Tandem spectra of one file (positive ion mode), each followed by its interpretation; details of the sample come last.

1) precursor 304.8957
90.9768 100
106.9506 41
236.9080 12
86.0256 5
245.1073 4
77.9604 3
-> Likely inorganic or metal-containing ion. This scan alone may not settle the call. Confidence 0.78. Eluted at 0.6 min.

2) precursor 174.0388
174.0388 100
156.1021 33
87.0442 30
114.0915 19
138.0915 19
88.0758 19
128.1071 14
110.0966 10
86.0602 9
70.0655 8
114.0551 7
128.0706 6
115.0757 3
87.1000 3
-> Composition C5H5N5NaO+; not identified further. Another ion of the same compound would help confirm this. Some main peaks are unassigned, so the spectrum may be mixed. Eluted at 0.7 min.

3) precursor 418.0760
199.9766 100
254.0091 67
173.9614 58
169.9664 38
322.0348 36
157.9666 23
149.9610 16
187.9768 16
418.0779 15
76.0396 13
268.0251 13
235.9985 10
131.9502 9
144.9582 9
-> Likely inorganic or metal-containing ion. Confidence 0.80. Eluted at 0.7 min.

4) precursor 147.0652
130.0500 100
84.0446 99
69.0339 91 "C4H5O+"
147.0655 56 "C6H11O4+ precursor"
85.0286 51 "C4H5O2+"
83.0494 44 "C5H7O+"
111.0442 26 "C6H7O2+"
87.0442 22 "C4H7O2+"
103.0391 21 "C4H7O3+"
71.0495 18 "C4H7O+"
99.0442 14 "C5H7O2+"
129.0547 14 "C6H9O3+"
57.0340 12 "C3H5O+"
55.0184 11 "C3H3O+"
-> Composition C6H11O4+; not identified further. Confidence 1.00. Eluted at 0.7 min.

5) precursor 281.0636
69.0339 100 "C4H5O+"
147.0653 57 "C6H11O4+"
183.0865 54
165.0760 43
129.0548 40 "C6H9O3+"
111.0442 26 "C6H7O2+"
99.0442 22 "C5H7O2+"
83.0494 18 "C5H7O+"
87.0443 13 "C4H7O2+"
85.0286 12 "C4H5O2+"
263.1321 10
61.0290 7 "C2H5O2+"
57.0341 7 "C3H5O+"
245.1217 6
-> Ion formula probably C11H14NaO7+. The call may need more than this one scan. Confidence 0.63. Eluted at 0.7 min.

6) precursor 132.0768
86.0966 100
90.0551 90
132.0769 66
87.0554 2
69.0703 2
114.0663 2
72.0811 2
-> Composition C4H10N3O2+; not identified further. Eluted at 0.7 min.

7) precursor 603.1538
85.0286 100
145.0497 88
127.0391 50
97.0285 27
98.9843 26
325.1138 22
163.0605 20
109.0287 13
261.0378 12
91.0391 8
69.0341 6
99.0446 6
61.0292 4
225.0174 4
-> By mass alone: 163.0605 C6H11O5+, 145.0497 C6H9O4+, 127.0391 C6H7O3+, 109.0287 C6H5O2+, 99.0446 C5H7O2+, 97.0285 C5H5O2+, 91.0391 C3H7O3+, 85.0286 C4H5O2+, 69.0341 C4H5O+. Possible markers: 163.0605 (hexose oxonium). Eluted at 0.8 min.

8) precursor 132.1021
86.0966 100 "C5H12N+"
90.0550 32 "C3H8NO2+"
132.1019 4 "C6H14NO2+ precursor"
69.0703 2
-> Tentatively Leucine, CC(C)CC(N)C(=O)O or a related isomer (C6H13NO2, [M+H]+). Confidence 0.55. Eluted at 0.8 min.
Chance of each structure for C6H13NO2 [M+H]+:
Leucine, CC(C)CC(N)C(=O)O 0.55
Isoleucine, CCC(C)C(N)C(=O)O 0.06
something else 0.39

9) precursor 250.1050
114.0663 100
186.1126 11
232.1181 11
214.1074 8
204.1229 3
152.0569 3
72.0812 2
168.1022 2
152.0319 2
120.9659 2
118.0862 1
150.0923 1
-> Ion formula probably C11H17NNaO4+. Another ion of the same compound would help confirm this. Eluted at 0.8 min.

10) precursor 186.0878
186.0877 100 "C7H12N3O3+ precursor"
113.9638 10
140.1072 9
140.0821 9 "C6H10N3O+"
144.9947 9
158.0926 7 "C6H12N3O2+"
126.0547 7 "C6H8NO2+"
87.0555 7 "C3H7N2O+"
115.0503 5 "C4H7N2O2+"
84.0446 5 "C4H6NO+"
163.0056 5
168.1013 5
128.0710 5 "C6H10NO2+"
114.0664 5 "C4H8N3O+"
-> Likely formula C7H11N3O3 ([M+H]+, ion C7H12N3O3+). Confidence 0.74. Eluted at 0.8 min.

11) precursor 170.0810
152.0709 100 "C8H10NO2+"
170.0812 41 "C8H12NO3+ precursor"
128.9509 35
134.0603 25 "C8H8NO+"
146.9616 12
134.0505 8
110.0716 8
56.9654 8
88.9686 5
124.0397 5 "C6H6NO2+"
124.0870 5
113.0272 4
138.0497 4
86.0967 4
-> Likely formula C8H11NO3 ([M+H]+, ion C8H12NO3+). Confidence 0.89. Eluted at 0.8 min.
Chance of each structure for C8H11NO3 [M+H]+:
pyridoxine, Cc1ncc(CO)c(CO)c1O 0.26
2,5-bis(hydroxymethyl)-4-methylpyridin-3-ol, Cc1c(CO)cnc(CO)c1O 0.04
something else 0.70

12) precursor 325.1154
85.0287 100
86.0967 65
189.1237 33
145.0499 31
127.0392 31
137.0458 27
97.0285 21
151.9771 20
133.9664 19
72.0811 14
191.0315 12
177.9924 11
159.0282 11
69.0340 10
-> By mass alone: 145.0499 C6H9O4+, 137.0458 C5H5N4O+, 127.0392 C6H7O3+, 97.0285 C5H5O2+, 86.0967 C5H12N+, 85.0287 C4H5O2+, 72.0811 C4H10N+, 69.0340 C4H5O+. Possible markers: 86.0967 (leucine or isoleucine immonium). Eluted at 0.8 min.

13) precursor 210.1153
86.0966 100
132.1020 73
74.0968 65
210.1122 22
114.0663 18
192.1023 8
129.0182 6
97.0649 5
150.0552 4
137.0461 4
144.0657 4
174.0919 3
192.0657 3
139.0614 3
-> Formula candidates: C8H20NO3S+ (score 0.66, explains 50%). If right, neutral C8H19NO3S, [M+H]+. Assuming C8H20NO3S+: main product ions: 132.1020 C6H14NO2+, 97.0649 C6H9O+, 86.0966 C5H12N+, 74.0968 C4H12N+. Eluted at 0.9 min.

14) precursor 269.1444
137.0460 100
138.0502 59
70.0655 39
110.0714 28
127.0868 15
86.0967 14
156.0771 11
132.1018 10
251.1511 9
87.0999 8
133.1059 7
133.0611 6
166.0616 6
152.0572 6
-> By mass alone: 137.0460 C5H5N4O+, 127.0868 C6H11N2O+, 110.0714 C5H8N3+, 86.0967 C5H12N+, 70.0655 C4H8N+. Possible markers: 110.0714 (histidine immonium), 70.0655 (proline immonium). Eluted at 0.9 min.

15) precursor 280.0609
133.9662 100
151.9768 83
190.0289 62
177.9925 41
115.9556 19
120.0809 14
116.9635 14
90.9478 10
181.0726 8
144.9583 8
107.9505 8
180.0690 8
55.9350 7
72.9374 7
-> Likely inorganic or metal-containing ion. Confidence 0.80. Eluted at 0.9 min.

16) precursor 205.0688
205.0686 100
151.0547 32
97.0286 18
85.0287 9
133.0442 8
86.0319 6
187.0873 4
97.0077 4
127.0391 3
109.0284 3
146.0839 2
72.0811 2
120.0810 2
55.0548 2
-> Ion formula probably C6H14NaO6+. This scan alone may not settle the call. Eluted at 0.9 min.

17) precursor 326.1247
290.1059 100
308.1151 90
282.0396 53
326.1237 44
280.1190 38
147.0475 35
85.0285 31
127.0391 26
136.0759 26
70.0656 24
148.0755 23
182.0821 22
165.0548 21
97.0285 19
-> Ion formula probably C15H20NO7+. Another ion of the same compound would help confirm this. Eluted at 0.9 min.

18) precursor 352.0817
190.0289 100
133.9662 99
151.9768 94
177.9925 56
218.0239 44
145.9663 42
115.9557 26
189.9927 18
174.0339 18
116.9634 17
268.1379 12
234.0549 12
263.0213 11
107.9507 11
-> Likely iron adduct ion: FeC12H24O8+. Confidence 0.87. Eluted at 1.0 min.

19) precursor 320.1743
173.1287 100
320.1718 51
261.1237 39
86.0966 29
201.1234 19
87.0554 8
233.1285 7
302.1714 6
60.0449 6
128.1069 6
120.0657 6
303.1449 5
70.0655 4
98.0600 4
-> By mass alone: 173.1287 C8H17N2O2+, 128.1069 C7H14NO+, 120.0657 C4H10NO3+, 87.0554 C3H7N2O+, 86.0966 C5H12N+, 60.0449 C2H6NO+. Possible markers: 86.0966 (leucine or isoleucine immonium). Eluted at 1.0 min.

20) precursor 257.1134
257.1136 100 "C11H17N2O5+ precursor"
240.0869 36 "C11H14NO5+"
125.0711 33 "C6H9N2O+"
108.0445 19 "C6H6NO+"
149.0237 4 "C8H5O3+"
82.0654 4 "C5H8N+"
70.0656 3 "C4H8N+"
168.0891 3
127.0505 2 "C5H7N2O2+"
126.0791 2
84.0808 2 "C5H10N+"
86.0965 1 "C5H12N+"
97.0285 1
69.0339 1
-> Tentatively 1-(beta-Ribofuranosyl)-1,4-dihydronicotinamide, NC(=O)C1=CN(C2OC(CO)C(O)C2O)C=CC1 (C11H16N2O5, [M+H]+). Confidence 0.58. Eluted at 1.0 min.
Chance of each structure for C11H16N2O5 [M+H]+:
1-(beta-Ribofuranosyl)-1,4-dihydronicotinamide, NC(=O)C1=CN(C2OC(CO)C(O)C2O)C=CC1 0.58
NC(=O)C1=CN(C2(O)COC(CO)C2O)C=CC1 0.03
something else 0.39

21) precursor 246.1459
212.0920 100
166.0865 96 "C9H12NO2+"
141.1024 68 "C7H13N2O+"
187.1079 64 "C8H15N2O3+"
87.0555 61 "C3H7N2O+"
229.1187 48 "C10H17N2O4+"
86.0966 39 "C5H12N+"
200.1404 30 "C9H18N3O2+"
132.1021 24 "C6H14NO2+"
110.0238 23 "C5H4NO2+"
69.0703 20 "C5H9+"
183.1130 15 "C9H15N2O2+"
246.1465 12 "C10H20N3O4+ precursor"
211.1080 12 "C10H15N2O3+"
-> Likely formula C10H19N3O4 ([M+H]+, ion C10H20N3O4+). Class: Carboxylic acids and derivatives. Confidence 1.00. Eluted at 1.0 min.
Chance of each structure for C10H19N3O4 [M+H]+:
Asparaginyl-Isoleucine, CCC(C)C(NC(=O)C(N)CC(N)=O)C(=O)O 0.18
Asn-Leu, CC(C)CC(NC(=O)C(N)CC(N)=O)C(=O)O 0.04
something else 0.78

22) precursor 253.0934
137.0459 100 "C5H5N4O+"
253.0934 43 "C10H13N4O4+ precursor"
85.0286 34 "C4H5O2+"
73.0651 25 "C4H9O+"
127.0392 9 "C6H7O3+"
145.0497 8 "C6H9O4+"
97.0285 7 "C5H5O2+"
69.0339 7 "C4H5O+"
99.0442 5 "C5H7O2+"
180.0882 4
109.0285 3
74.0967 3
55.0548 2
61.0289 2
-> Tentatively Deoxyinosine, O=c1[nH]cnc2c1ncn2C1CC(O)C(CO)O1 or a related isomer (C10H12N4O4, [M+H]+). Confidence 0.64. Eluted at 1.0 min.
Chance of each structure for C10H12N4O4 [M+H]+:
Deoxyinosine, O=c1[nH]cnc2c1ncn2C1CC(O)C(CO)O1 0.36
something else 0.64

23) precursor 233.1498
74.0604 100 "C3H8NO+"
85.0286 40 "C4H5O2+"
132.1020 27 "C6H14NO2+"
86.0319 22
86.0966 16 "C5H12N+"
187.1443 15 "C9H19N2O2+"
56.0500 9 "C3H6N+"
174.0844 7
215.1393 7 "C10H19N2O3+"
60.0813 5 "C3H10N+"
58.0657 3
84.0446 3
173.0810 3
101.0710 3
-> Likely formula C10H20N2O4 ([M+H]+, ion C10H21N2O4+). Confidence 0.96. Eluted at 1.0 min.
Chance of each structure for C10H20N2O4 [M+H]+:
Threonylleucine, CC(C)CC(NC(=O)C(N)C(C)O)C(=O)O 0.30
Thr-Ile, CCC(C)C(NC(=O)C(N)C(C)O)C(=O)O 0.10
something else 0.60

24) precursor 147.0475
86.9901 100 "C3H3OS+"
58.9955 100 "C2H3S+"
105.0006 67 "C3H5O2S+"
147.0472 38 "C6H11O2S+ precursor"
130.0500 18
84.0446 16
128.9508 9
69.0340 7 "C4H5O+"
111.0655 6
87.0635 6
83.0494 6 "C5H7O+"
131.0553 6
55.0548 5 "C4H7+"
87.0443 3
-> Likely formula C6H10O2S ([M+H]+, ion C6H11O2S+). Confidence 0.88. Eluted at 1.0 min.
Chance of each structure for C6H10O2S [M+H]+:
3-propan-2-ylsulfanylprop-2-enoic acid, CC(C)SC=CC(=O)O 0.17
3-propylsulfanylprop-2-enoic acid, CCCSC=CC(=O)O 0.06
something else 0.77

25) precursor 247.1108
116.0707 100 "C5H10NO2+"
104.0530 64 "C4H10NS+"
56.0501 28 "C3H6N+"
247.1108 21 "C10H19N2O3S+ precursor"
70.0655 12 "C4H8N+"
199.1077 8 "C9H15N2O3+"
72.0812 6 "C4H10N+"
61.0112 6 "C2H5S+"
118.0863 6 "C5H12NO2+"
182.0813 3
84.0446 3
86.0968 2
184.0969 2
213.0951 1
-> [M+H]+ of C10H18N2O3S; probably Methionylproline, CSCCC(N)C(=O)N1CCCC1C(=O)O or a near isomer. Confidence 0.75. Eluted at 1.1 min.
Chance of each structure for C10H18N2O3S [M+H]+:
Methionylproline, CSCCC(N)C(=O)N1CCCC1C(=O)O 0.75
something else 0.25

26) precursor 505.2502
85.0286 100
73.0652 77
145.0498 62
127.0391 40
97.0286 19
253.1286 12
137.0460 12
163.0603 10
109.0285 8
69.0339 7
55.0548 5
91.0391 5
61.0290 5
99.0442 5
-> By mass alone: 163.0603 C6H11O5+, 145.0498 C6H9O4+, 137.0460 C5H5N4O+, 127.0391 C6H7O3+, 109.0285 C6H5O2+, 97.0286 C5H5O2+, 91.0391 C3H7O3+, 85.0286 C4H5O2+, 73.0652 C4H9O+, 69.0339 C4H5O+, 61.0290 C2H5O2+, 55.0548 C4H7+. Eluted at 1.1 min.

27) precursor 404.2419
320.1970 100 "C17H26N3O3+"
195.1492 79 "C11H19N2O+"
223.1446 52 "C12H19N2O2+"
225.1600 29 "C12H21N2O2+"
404.2408 25 "C18H34N3O7+ precursor"
350.2078 24 "C18H28N3O4+"
82.0654 22 "C5H8N+"
86.0967 20 "C5H12N+"
386.2276 19 "C18H32N3O6+"
84.0810 16 "C5H10N+"
368.2194 16 "C18H30N3O5+"
70.0656 15 "C4H8N+"
204.0079 12
120.0810 11 "C8H10N+"
-> Likely formula C18H33N3O7 ([M+H]+, ion C18H34N3O7+). Confidence 0.86. Eluted at 1.1 min.

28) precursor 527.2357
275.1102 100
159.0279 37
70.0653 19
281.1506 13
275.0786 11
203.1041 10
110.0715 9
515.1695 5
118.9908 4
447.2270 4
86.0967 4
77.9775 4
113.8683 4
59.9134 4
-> By mass alone: 110.0715 C5H8N3+, 70.0653 C4H8N+. Possible markers: 70.0653 (proline immonium). Eluted at 1.1 min.

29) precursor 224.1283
165.0549 100 "C9H9O3+"
121.0844 11
224.1277 10 "C12H18NO3+ precursor"
164.0708 8 "C9H10NO2+"
121.0285 8 "C7H5O2+"
178.0725 8
120.0810 6 "C8H10N+"
-> Likely formula C12H18NO3 ([M]+, ion C12H18NO3+). Confidence 0.86. Eluted at 1.1 min.

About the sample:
Instrument: Q Exactive
This injection: extract: methanol-water 1:1; method: reverse phase C18, positive ESI, Q Exactive; material: Burger
Dataset: Burger ingredients common human diet
MassIVE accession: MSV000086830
